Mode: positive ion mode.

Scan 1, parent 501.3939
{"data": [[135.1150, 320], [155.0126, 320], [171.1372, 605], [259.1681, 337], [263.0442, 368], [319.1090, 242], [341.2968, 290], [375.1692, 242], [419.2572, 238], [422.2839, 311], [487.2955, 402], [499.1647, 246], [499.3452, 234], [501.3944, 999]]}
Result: Best ion formula, uncertain: C32H53O4+. This scan alone may not settle the call. Much of the strong signal is not assigned to this ion. RT 9.3 min.

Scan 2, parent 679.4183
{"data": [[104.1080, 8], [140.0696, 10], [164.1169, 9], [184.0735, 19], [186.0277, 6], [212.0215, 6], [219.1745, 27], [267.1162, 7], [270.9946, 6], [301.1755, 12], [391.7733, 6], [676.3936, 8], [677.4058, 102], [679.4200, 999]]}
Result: Best ion formula, uncertain: C39H60NaO8+. This scan alone may not settle the call. RT 9.8 min.

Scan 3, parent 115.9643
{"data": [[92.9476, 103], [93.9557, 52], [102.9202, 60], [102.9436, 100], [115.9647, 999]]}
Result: Reads as inorganic or metal-containing ion. (p = 0.65). RT 9.7 min.

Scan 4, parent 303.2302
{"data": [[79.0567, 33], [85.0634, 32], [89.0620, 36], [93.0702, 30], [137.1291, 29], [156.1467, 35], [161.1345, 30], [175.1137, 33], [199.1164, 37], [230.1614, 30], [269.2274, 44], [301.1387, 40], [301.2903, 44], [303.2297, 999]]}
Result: Best ion formula, uncertain: C18H32NaO2+. This scan alone may not settle the call. RT 9.6 min.

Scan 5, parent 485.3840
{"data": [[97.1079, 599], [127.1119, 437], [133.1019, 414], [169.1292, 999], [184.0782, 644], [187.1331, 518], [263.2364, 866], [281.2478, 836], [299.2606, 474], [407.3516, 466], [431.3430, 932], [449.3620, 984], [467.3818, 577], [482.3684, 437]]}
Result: Best ion formula, uncertain: C28H53O6+. This scan alone may not settle the call. Much of the strong signal is not assigned to this ion. RT 9.8 min.

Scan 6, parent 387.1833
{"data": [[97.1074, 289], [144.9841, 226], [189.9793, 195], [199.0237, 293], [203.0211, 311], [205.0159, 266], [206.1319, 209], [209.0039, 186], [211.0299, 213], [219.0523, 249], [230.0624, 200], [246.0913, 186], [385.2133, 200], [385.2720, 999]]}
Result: No confident match or formula. RT 9.8 min.

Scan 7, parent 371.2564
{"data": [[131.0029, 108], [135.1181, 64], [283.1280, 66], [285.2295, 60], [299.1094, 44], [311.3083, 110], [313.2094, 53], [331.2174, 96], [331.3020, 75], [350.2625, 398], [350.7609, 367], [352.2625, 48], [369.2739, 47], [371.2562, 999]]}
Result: By mass alone: 135.1181 C10H15+. RT 9.4 min.

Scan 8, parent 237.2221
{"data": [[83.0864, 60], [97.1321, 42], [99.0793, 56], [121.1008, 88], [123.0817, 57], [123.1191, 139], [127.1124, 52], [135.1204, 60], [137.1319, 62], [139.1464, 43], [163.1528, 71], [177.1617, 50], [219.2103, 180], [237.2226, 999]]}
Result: Composition C16H29O+; not identified further. RT 9.3 min.

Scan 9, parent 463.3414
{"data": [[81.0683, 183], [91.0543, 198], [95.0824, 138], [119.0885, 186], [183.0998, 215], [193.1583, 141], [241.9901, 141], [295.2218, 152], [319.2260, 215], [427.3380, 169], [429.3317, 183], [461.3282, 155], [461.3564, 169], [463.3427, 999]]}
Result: Best ion formula, uncertain: C28H47O5+. This scan alone may not settle the call. Much of the strong signal is not assigned to this ion. RT 9.8 min.

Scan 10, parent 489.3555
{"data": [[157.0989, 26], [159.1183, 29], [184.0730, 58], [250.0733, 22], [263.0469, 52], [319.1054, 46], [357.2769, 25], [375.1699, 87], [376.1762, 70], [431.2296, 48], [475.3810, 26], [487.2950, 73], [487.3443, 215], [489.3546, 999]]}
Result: Best ion formula, uncertain: C28H50NaO5+. This scan alone may not settle the call. RT 9.4 min.

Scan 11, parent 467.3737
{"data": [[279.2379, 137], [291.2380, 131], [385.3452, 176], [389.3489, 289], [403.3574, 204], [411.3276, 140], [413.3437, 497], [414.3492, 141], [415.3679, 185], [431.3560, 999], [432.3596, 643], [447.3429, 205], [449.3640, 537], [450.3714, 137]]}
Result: Best ion formula, uncertain: C28H51O5+. RT 9.3 min.

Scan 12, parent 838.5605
{"data": [[125.0013, 61], [184.0742, 999, "C5H15NO4P+"], [185.0772, 72], [575.5076, 36], [576.5114, 24], [802.5424, 95, "C46H77NO8P+ (2 H2O lost)"], [803.5382, 48], [804.5485, 20], [820.5504, 151, "C46H79NO9P+ (H2O lost)"], [821.5584, 49], [822.5558, 45], [834.5889, 20], [836.6124, 126], [838.5723, 68]]}
Result: Ion C46H81NO10P+, likely [M+H]+ of C46H80NO10P; structure open. Likely class: Glycerophospholipids. (p = 0.91). RT 9.8 min.

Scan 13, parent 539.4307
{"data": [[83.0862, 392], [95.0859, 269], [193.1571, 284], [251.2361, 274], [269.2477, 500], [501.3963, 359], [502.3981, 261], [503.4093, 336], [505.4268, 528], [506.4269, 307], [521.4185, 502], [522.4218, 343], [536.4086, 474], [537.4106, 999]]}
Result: Best ion formula, uncertain: C32H59O6+. This scan alone may not settle the call. RT 9.8 min.

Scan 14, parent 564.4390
{"data": [[83.0853, 113, "C6H11+"], [104.1052, 415], [105.1109, 116], [125.0002, 290, "C2H6O4P+"], [184.0738, 800, "C5H15NO4P+"], [245.2257, 95, "C18H29+"], [263.2362, 123, "C18H31O+"], [479.3381, 118], [543.4797, 118], [546.4163, 107], [561.4125, 290], [561.4712, 117], [562.4258, 366], [564.4395, 999, "precursor"]]}
Result: Likely the lipid LPC O-22:1 (C30H62NO6P, [M+H]+). (p = 0.74). RT 9.7 min.

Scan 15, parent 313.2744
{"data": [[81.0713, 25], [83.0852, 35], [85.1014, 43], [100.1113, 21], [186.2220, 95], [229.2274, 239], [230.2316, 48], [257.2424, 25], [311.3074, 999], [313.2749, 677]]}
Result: Composition C19H37O3+; not identified further. This scan alone may not settle the call. Much of the strong signal is not assigned to this ion. RT 9.4 min.

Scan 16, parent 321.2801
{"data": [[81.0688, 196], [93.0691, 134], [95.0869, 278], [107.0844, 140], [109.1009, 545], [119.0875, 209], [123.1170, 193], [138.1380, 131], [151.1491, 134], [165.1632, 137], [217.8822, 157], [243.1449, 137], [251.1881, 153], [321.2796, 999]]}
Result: Composition C21H37O2+; not identified further. RT 9.7 min.

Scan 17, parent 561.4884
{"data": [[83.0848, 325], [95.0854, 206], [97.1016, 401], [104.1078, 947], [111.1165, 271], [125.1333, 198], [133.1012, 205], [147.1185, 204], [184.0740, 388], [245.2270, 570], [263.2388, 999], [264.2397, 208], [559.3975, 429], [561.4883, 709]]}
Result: By mass alone: 133.1012 C10H13+, 125.1333 C9H17+, 111.1165 C8H15+, 104.1078 C5H14NO+, 97.1016 C7H13+, 95.0854 C7H11+, 83.0848 C6H11+. Possible markers: 104.1078 (choline). RT 9.6 min.

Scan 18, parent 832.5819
{"data": [[86.0978, 67], [125.0001, 72], [146.9811, 95], [184.0745, 999], [185.0747, 32], [575.5004, 46, "C35H68NaO4+"], [646.4885, 26], [649.5186, 83], [773.5067, 33], [812.5406, 50], [828.5571, 77], [829.5551, 115], [830.5569, 165], [832.5837, 351, "precursor"]]}
Result: Best ion formula, uncertain: C46H84NNaO8P+. Likely class: Glycerophospholipids. This ion alone may not settle the call. (p = 0.85). RT 9.6 min.

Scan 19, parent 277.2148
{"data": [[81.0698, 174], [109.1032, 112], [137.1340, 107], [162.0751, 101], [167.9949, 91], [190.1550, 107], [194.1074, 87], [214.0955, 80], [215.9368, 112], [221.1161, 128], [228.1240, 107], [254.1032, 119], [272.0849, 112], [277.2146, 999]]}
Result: Composition C16H30NaO2+; not identified further. This ion alone may not settle the call. RT 9.3 min.

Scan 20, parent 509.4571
{"data": [[81.0689, 155], [95.0865, 165, "C7H11+"], [121.1018, 114, "C9H13+"], [135.1171, 149, "C10H15+"], [139.1132, 90], [149.1343, 100], [219.2125, 228, "C16H27+"], [237.2230, 999, "C16H29O+"], [238.2278, 178], [255.2336, 636, "C16H31O2+"], [339.2492, 95], [473.4403, 99], [493.3966, 100], [507.3668, 196]]}
Result: Best ion formula, uncertain: C32H61O4+. This scan alone may not settle the call. (p = 0.81). RT 9.3 min.

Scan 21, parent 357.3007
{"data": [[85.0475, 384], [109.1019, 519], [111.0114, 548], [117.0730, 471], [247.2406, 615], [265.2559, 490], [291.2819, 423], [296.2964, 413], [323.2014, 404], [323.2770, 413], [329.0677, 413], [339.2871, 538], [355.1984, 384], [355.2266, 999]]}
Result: Best ion formula, uncertain: C21H41O4+. RT 9.7 min.

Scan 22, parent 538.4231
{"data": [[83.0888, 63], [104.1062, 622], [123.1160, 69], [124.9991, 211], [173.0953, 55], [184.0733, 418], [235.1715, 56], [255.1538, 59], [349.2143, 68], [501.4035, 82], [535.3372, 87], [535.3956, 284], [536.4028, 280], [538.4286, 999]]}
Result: No confident match or formula. RT 9.5 min.

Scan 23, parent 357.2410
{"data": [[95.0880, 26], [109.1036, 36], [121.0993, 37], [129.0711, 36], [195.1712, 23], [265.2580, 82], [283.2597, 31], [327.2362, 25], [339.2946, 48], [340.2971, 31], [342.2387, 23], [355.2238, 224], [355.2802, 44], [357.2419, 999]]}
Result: Best ion formula, uncertain: C21H34NaO3+. RT 9.5 min.

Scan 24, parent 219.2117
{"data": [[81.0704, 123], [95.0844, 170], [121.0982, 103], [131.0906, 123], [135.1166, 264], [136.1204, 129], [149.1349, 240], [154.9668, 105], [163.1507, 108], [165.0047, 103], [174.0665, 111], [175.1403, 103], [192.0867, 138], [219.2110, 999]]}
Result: Best ion formula, uncertain: C16H27+. RT 9.3 min.

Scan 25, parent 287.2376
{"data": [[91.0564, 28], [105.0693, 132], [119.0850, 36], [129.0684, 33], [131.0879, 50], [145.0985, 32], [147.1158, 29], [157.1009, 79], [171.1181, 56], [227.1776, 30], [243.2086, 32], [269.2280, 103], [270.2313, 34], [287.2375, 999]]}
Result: Ion C20H31O+, likely [M+H-H2O]+ of C20H32O2; structure open. RT 9.5 min.

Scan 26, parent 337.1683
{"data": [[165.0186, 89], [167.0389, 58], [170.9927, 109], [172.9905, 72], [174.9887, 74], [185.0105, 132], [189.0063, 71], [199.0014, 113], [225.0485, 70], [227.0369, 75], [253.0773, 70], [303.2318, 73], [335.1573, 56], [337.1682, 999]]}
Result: Likely nickel adduct ion: NiC18H31O2+. This scan alone may not settle the call. (p = 0.91). RT 9.7 min.

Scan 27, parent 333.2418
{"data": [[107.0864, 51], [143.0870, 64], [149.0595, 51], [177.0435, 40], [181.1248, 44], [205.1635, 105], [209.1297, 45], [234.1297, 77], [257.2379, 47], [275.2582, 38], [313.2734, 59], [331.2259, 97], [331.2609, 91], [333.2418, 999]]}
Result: Best ion formula, uncertain: C21H33O3+. May be an in-source fragment. RT 9.5 min.

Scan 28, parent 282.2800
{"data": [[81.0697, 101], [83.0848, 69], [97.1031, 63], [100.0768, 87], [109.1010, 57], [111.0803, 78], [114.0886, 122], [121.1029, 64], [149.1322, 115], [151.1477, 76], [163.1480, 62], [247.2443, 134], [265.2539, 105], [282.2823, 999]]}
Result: Losses from the precursor: NH3 to 265.2539. By mass alone: 151.1477 C11H19+, 109.1010 C8H13+, 100.0768 C5H10NO+, 83.0848 C6H11+, 81.0697 C6H9+. RT 9.5 min.

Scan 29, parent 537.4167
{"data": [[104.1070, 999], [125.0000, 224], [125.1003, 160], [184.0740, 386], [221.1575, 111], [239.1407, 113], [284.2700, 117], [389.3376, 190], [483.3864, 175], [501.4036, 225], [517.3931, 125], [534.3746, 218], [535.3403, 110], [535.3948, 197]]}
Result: Losses from the precursor: 3 H2O to 483.3864. By mass alone: 104.1070 C5H14NO+. Possible markers: 104.1070 (choline). RT 9.4 min.

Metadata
Sample origin: Homo sapiens
MS platform: maXis 4G
Preparation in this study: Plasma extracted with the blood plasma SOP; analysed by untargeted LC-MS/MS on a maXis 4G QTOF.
Clinical group: healthy
Material: blood plasma
Project: Nobel twin study blood plasma
